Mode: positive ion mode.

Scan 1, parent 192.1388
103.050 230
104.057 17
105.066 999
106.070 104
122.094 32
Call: Tentative composition C12H18NO+. The call may need more than this one scan. Some main peaks are unassigned, so the spectrum may be mixed. RT 1595 s.

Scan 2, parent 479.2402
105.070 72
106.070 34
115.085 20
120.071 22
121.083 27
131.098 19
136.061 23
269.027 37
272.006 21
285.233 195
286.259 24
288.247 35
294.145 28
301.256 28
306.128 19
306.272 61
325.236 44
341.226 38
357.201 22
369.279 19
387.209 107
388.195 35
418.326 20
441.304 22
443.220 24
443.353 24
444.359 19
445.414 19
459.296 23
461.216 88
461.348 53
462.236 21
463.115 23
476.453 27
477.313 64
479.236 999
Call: Precursor loses 2 H2O to 443.220. Small ions: 105.070 C8H9+. RT 1469 s.

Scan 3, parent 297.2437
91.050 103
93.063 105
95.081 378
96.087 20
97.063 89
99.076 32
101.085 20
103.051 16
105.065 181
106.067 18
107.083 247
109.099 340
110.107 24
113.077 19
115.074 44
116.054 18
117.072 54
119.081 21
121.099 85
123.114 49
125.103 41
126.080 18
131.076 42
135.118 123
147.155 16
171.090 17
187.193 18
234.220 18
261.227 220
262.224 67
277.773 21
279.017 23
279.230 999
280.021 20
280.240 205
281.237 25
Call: Likely formula C18H32O3 ([M+H]+, ion C18H33O3+). Some main peaks are unassigned, so the spectrum may be mixed. RT 1526 s.

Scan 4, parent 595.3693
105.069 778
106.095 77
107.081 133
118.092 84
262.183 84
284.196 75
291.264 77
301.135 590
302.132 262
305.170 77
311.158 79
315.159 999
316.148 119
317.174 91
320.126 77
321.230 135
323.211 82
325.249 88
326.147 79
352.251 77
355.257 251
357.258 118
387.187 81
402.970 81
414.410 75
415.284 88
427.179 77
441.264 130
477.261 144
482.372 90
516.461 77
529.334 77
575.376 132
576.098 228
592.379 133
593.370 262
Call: Small ions: 107.081 C3H11N2O2+, 105.069 C8H9+. RT 1578 s.

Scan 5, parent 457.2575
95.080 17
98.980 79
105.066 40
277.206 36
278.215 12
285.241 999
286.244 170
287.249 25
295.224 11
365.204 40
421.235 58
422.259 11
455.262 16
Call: A weak lead: LPG 14:0, C20H41O9P, [M+H]+. Confidence 0.65. RT 1421 s.
Annotated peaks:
  285.241 = C17H33O3+
  421.235 = C20H38O7P+ (loss of 2 H2O)

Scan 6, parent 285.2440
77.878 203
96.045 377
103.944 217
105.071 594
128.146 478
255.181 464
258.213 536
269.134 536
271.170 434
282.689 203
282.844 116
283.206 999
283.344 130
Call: Unassigned. RT 1466 s.

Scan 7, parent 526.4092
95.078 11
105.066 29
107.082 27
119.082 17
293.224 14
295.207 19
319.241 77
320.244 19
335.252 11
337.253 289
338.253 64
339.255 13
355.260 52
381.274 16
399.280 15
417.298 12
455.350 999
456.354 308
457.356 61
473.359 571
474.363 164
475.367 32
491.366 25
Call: Likely formula C30H52O6 ([M+NH4]+, ion C30H56NO6+). RT 1500 s.

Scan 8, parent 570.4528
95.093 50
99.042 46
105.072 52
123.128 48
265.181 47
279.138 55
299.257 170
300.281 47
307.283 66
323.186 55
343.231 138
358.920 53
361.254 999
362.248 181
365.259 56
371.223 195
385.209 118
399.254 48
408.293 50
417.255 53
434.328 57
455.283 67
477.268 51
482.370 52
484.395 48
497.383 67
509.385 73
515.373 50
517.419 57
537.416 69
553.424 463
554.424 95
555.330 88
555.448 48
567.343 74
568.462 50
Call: Precursor loses NH3 to 553.424. Tentative formulas, best first: C36H60NO4+ 0.67. Top candidate: [M+NH4]+ of C36H56O4. Assuming C36H60NO4+: assigned ions: 554.424 C35H56NO4+, 553.424 C36H57O4+, 484.395 C35H50N+, 434.328 C26H44NO4+, 399.254 C25H35O4+, 371.223 C23H31O4+, 299.257 C18H35O3+, 279.138 C19H19O2+, 265.181 C16H25O3+. RT 1584 s.

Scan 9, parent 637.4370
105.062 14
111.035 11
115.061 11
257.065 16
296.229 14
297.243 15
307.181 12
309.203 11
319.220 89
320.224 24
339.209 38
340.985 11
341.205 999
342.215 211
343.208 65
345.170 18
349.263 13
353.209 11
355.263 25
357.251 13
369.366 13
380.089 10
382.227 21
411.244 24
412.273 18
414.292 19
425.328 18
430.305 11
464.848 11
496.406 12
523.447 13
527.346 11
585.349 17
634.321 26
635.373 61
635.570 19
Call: Tentative composition C35H61N2O8+. Confidence 0.81. RT 1485 s.
Annotated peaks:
  342.215 = C14H32NO8+

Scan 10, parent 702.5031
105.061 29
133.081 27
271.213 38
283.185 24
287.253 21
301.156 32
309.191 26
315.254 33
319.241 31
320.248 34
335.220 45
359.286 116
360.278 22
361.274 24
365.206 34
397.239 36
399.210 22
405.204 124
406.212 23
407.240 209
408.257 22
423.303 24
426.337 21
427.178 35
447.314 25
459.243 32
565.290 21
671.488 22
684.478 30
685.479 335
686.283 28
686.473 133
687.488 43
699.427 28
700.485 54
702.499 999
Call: Precursor loses NH3 to 685.479. RT 1493 s.

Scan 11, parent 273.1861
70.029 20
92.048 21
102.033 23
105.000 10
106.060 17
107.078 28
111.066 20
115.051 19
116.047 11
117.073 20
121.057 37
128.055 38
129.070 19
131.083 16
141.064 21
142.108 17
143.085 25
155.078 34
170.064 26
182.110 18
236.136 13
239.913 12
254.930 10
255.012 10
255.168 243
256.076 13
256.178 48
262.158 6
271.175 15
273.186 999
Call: Small ions: 142.108 C5H12N5+, 129.070 C10H9+, 111.066 C4H7N4+, 70.029 C3H4NO+. RT 1497 s.

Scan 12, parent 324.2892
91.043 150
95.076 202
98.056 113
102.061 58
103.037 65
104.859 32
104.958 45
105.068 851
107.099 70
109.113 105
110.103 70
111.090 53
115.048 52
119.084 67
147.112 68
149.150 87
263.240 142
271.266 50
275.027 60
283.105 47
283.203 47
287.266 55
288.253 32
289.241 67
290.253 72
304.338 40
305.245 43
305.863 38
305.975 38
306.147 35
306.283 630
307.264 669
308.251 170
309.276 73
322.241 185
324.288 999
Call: Ion formula C20H38NO2+; adduct and structure open. RT 1562 s.

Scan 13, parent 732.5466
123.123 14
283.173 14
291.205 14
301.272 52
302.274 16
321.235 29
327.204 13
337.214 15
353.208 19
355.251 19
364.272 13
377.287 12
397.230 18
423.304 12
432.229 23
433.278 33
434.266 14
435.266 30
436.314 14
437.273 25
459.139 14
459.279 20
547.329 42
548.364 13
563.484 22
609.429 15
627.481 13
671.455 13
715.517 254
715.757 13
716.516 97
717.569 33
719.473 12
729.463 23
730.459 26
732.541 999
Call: Precursor loses NH3 to 715.517. Tentative formulas, best first: C49H70N3O2+ 0.17. RT 1598 s.

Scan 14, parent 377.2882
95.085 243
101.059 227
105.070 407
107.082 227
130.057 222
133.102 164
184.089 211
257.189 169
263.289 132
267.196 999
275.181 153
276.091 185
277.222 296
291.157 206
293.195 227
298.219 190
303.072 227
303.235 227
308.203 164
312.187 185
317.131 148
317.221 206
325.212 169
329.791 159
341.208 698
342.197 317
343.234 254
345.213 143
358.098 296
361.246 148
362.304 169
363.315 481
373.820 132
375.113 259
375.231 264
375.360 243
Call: Small ions: 133.102 C10H13+, 105.070 C8H9+, 95.085 C7H11+. RT 1529 s.

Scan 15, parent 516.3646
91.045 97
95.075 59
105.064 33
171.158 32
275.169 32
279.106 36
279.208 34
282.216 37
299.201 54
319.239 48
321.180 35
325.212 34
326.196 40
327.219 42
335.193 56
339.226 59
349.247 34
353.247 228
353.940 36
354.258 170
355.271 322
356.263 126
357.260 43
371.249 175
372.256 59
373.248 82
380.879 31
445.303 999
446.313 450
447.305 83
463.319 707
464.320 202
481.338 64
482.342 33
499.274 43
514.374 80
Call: Tentative formulas, best first: C26H50N3O7+ 0.10. RT 1479 s.

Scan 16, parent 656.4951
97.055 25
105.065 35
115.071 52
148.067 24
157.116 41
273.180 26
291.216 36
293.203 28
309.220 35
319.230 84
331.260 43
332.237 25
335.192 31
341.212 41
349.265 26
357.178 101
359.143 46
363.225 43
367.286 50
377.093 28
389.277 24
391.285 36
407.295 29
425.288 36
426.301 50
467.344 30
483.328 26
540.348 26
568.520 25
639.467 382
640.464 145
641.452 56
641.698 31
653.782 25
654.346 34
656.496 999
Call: Precursor loses NH3 to 639.467. Small ions: 105.065 C3H9N2O2+. RT 1515 s.

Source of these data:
Organism: Niallia circulans
Mass spectrometer: micrOTOF-Q II
Preparation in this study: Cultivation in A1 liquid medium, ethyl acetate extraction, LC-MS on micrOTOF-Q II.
Run details: medium: A1 liquid medium; material: culture extract; extract: ethyl acetate
Project: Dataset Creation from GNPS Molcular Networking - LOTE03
